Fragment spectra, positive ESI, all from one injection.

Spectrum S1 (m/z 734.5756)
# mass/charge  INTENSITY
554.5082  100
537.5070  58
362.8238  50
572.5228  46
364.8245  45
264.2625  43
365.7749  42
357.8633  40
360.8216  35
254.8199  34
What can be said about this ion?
Probably HexCer 34:0;O4, C40H79NO10, as [M+H]+. Much of the strong signal is not assigned to this ion. Retention time: 9.3 min.

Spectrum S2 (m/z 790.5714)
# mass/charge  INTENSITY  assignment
731.4974  100  C41H73NaO7P+
790.5724  69  C44H82NNaO7P+ (precursor)
732.5024  38
184.0646  30
607.5028  19
146.9749  16
86.0830  13
585.5204  10  C37H70NaO3+
608.5129  10  C35H72NNaO3P+
733.5044  10
Annotation?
Tentatively the lipid PC O-36:4 (C44H82NO7P, [M+Na]+). Estimated probability 0.64. Retention time: 9.4 min.

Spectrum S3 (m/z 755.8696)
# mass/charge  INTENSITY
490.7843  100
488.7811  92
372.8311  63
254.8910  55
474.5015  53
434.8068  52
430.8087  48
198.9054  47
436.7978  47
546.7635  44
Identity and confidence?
Unknown. Retention time: 11.8 min.

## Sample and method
Organism listed for the study: Porites
Mass spectrometer: maXis
Run details: method: maXis QTOF
Title: Coral Interface Metabolomics
